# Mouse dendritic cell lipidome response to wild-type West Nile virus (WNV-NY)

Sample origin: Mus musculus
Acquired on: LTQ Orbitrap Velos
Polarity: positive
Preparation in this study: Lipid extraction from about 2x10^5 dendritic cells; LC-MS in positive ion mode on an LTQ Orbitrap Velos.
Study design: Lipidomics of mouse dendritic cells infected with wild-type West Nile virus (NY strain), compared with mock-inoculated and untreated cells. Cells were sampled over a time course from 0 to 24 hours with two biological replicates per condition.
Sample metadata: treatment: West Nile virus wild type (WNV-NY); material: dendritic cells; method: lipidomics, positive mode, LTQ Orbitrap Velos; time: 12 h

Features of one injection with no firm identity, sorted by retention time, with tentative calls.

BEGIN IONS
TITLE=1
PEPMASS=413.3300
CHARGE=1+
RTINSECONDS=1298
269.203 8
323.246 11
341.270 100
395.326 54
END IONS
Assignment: Best ion formula, uncertain: C24H45O5+. A better scan would help confirm this.

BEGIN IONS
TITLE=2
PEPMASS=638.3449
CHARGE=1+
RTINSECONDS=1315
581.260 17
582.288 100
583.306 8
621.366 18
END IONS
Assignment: Losses from the precursor: C4H8 to 582.288. Formula candidates: C29H52NO14+, score 0.11.

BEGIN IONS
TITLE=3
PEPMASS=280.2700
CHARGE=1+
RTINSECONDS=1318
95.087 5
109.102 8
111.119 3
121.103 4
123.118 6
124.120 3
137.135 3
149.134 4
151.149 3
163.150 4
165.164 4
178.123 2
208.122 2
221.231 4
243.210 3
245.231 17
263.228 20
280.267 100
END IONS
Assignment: No confident match or formula.

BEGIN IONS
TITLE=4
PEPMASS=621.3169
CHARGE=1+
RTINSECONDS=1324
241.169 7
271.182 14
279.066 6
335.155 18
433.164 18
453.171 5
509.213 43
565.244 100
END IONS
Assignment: Composition C33H51O7P2+; not identified further. A better scan would help confirm this.

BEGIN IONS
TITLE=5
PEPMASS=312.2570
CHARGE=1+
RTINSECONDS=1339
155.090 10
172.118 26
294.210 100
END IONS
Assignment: Composition C18H34NO3+; not identified further. A better scan would help confirm this. Some main peaks are unassigned, so the spectrum may be mixed.

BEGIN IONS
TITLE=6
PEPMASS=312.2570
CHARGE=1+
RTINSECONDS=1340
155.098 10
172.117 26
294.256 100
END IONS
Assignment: Composition C18H34NO3+; not identified further. A better scan would help confirm this. Some main peaks are unassigned, so the spectrum may be mixed.

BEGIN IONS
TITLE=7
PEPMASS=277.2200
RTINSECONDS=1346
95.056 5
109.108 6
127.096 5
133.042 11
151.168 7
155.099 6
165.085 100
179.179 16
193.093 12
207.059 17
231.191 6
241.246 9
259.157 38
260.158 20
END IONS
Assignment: Composition C18H29O2+; not identified further. A better scan would help confirm this. Some main peaks are unassigned, so the spectrum may be mixed.

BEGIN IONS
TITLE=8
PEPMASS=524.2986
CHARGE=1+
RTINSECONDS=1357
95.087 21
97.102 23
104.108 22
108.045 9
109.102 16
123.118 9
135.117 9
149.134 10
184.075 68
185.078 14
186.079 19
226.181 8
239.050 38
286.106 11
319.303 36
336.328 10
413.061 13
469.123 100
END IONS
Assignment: Low-mass fragments fit 104.108 C5H14NO+, 97.102 C7H13+. Often a marker: 104.108 (choline); isomers are possible.

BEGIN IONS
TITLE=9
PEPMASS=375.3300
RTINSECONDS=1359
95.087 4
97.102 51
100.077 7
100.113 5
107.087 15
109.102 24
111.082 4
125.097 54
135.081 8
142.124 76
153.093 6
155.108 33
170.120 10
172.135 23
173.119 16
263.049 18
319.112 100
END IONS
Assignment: Low-mass fragments fit 100.113 C6H14N+, 97.102 C7H13+.

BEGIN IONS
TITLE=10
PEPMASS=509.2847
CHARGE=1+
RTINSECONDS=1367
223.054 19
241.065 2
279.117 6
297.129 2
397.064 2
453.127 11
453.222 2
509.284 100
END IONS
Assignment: Losses from the precursor: C4H8 to 453.222. C29H43NaO4P+; most likely C29H43O4P as [M+Na]+. No structure assigned. Another ion of the same compound would help confirm this.

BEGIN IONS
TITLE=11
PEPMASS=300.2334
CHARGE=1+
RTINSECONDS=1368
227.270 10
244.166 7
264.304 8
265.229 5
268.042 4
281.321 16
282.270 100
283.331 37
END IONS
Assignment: Best ion formula, uncertain: C18H31NNaO+. Another ion of the same compound would help confirm this. Some main peaks are unassigned, so the spectrum may be mixed.

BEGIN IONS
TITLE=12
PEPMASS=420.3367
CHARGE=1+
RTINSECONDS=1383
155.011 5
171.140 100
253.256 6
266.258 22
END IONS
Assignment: Formula candidates: C22H46NO6+, score 0.21.

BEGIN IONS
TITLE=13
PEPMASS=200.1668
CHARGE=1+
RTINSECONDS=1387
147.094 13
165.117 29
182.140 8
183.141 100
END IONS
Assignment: Losses from the precursor: NH3 to 183.141. Best ion formula, uncertain: C11H22NO2+.

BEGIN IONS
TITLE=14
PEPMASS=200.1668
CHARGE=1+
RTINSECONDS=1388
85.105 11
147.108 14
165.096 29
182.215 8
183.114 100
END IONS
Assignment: Best ion formula, uncertain: C11H22NO2+. A better scan would help confirm this. Some main peaks are unassigned, so the spectrum may be mixed.

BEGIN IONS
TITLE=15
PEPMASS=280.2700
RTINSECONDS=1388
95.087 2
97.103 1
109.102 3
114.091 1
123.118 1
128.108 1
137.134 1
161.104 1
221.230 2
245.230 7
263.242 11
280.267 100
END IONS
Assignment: Losses from the precursor: NH3 to 263.242.
